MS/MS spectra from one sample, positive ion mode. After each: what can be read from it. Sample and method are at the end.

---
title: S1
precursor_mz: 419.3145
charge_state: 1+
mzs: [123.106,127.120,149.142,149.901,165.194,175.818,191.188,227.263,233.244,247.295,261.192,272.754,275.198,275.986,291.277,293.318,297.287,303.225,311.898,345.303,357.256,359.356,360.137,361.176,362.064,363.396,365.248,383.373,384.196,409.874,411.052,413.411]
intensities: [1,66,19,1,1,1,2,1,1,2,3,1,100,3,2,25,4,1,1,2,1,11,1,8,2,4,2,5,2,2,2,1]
Best ion formula, uncertain: C26H43O4+. A better scan would help confirm this. Some main peaks are unassigned, so the spectrum may be mixed. Eluted at 79.7 min.

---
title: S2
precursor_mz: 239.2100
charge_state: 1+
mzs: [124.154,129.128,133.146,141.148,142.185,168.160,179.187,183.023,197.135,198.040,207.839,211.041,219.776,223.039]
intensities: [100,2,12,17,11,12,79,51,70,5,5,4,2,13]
The ion is C14H27N2O+. A better scan would help confirm this. Some main peaks are unassigned, so the spectrum may be mixed. Eluted at 79.6 min.

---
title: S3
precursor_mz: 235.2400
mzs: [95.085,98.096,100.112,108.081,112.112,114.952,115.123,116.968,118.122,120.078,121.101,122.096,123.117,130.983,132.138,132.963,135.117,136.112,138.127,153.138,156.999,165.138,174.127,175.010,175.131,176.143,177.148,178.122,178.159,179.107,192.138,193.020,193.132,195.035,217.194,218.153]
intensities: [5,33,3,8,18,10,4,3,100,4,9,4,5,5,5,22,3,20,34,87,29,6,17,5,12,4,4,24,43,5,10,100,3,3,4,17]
The ion at 118.122 would be the monomer if this is a proton-bound dimer. Fragments with one fitting formula: 132.138 C7H18NO+, 123.117 C9H15+, 121.101 C9H13+. No formula scored well. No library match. Eluted at 79.9 min.

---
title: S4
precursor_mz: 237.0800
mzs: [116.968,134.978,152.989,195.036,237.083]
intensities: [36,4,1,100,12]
Likely calcium adduct ion: CaC8H21O3S+. Estimated probability 0.93. Eluted at 80.6 min.

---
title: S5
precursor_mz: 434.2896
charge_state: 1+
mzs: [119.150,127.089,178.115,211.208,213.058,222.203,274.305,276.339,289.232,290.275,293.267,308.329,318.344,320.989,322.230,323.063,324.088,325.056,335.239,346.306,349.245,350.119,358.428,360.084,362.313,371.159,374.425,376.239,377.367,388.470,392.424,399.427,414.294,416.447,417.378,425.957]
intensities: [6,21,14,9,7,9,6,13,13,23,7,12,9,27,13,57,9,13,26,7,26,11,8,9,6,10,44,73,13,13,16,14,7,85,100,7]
Best ion formula, uncertain: C25H40NO5+. Some main peaks are unassigned, so the spectrum may be mixed. Eluted at 80.0 min.

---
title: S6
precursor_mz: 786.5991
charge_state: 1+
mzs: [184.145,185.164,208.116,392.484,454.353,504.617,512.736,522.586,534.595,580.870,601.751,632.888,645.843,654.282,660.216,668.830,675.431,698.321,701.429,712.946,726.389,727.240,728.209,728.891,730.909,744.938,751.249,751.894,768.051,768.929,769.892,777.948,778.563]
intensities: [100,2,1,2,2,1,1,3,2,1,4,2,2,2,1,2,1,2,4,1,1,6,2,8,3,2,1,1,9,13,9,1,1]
Best ion formula, uncertain: C44H85NO8P+. Likely class: Glycerophospholipids. Estimated probability 0.83. Eluted at 79.9 min.

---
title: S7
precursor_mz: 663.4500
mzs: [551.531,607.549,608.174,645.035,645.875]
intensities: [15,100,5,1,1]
The ion is C42H64O4P+. A better scan would help confirm this. Some main peaks are unassigned, so the spectrum may be mixed. Eluted at 80.1 min.

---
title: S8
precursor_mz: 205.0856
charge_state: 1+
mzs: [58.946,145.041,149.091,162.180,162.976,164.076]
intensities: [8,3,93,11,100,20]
Best ion formula, uncertain: C12H13O3+. A better scan would help confirm this. Some main peaks are unassigned, so the spectrum may be mixed. Eluted at 80.6 min.

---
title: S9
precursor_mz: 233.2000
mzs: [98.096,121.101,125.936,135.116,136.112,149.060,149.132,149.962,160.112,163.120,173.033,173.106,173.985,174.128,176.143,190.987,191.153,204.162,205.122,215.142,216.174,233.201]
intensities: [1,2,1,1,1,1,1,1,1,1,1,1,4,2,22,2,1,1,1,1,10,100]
Precursor loses NH3 to 216.174. Candidate ion formulas, none certain: C15H25N2+, score 0.89. Top candidate: [M+H]+ of C15H24N2. Assuming C15H25N2+: fragments: 216.174 C15H22N+, 176.143 C12H18N+, 174.128 C12H16N+, 121.101 C9H13+. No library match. Eluted at 80.4 min.

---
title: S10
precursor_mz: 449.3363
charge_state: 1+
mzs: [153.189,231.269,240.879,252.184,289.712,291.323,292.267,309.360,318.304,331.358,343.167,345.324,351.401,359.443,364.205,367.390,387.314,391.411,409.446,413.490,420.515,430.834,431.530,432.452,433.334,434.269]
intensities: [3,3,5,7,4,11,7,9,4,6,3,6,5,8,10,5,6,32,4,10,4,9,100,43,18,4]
Best ion formula, uncertain: C26H45N2O4+. A better scan would help confirm this. Some main peaks are unassigned, so the spectrum may be mixed. Eluted at 80.0 min.

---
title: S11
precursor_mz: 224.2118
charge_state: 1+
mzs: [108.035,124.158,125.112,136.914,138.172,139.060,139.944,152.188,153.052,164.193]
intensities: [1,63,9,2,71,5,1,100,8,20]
The ion is C13H26N3+. A better scan would help confirm this. Some main peaks are unassigned, so the spectrum may be mixed. Eluted at 80.5 min.

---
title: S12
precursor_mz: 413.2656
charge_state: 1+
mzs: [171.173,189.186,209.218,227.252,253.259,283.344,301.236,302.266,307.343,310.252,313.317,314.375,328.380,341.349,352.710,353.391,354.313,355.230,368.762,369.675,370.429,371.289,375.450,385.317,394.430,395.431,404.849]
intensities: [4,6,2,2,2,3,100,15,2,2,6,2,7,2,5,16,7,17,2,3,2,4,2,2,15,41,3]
Best ion formula, uncertain: C24H38NaO4+. Eluted at 79.8 min.

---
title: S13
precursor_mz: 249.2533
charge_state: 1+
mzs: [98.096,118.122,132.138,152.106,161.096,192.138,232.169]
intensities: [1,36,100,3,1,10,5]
Fragments with one fitting formula: 132.138 C7H18NO+, 118.122 C6H16NO+. No formula scored well. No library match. Eluted at 80.5 min.

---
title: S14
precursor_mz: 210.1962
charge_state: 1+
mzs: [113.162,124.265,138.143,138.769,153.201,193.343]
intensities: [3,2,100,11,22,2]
The ion is C12H24N3+. A better scan would help confirm this. Some main peaks are unassigned, so the spectrum may be mixed. Eluted at 80.6 min.

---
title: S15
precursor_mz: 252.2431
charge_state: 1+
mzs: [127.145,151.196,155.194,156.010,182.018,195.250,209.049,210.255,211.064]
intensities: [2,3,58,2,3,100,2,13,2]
The ion is C15H30N3+. A better scan would help confirm this. Some main peaks are unassigned, so the spectrum may be mixed. Eluted at 80.1 min.

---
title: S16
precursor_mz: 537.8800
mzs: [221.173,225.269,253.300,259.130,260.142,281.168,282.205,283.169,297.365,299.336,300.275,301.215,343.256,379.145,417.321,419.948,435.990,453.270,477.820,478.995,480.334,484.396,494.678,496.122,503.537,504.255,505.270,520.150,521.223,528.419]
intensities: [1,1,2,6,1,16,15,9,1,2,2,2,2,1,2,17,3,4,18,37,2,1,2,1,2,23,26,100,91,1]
Reads as inorganic or metal-containing ion. A better scan would help confirm this. Estimated probability 0.78. Eluted at 80.5 min.

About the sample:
Organism: Homo sapiens
Instrument: LTQ Orbitrap Velos
Preparation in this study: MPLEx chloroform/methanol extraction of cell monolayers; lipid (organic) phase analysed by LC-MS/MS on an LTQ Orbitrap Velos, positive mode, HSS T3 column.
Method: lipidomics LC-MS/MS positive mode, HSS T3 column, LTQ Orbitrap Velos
Time: 48 h
Treatment: icMERS-CoV infection
Material: primary human airway epithelial cells
Study: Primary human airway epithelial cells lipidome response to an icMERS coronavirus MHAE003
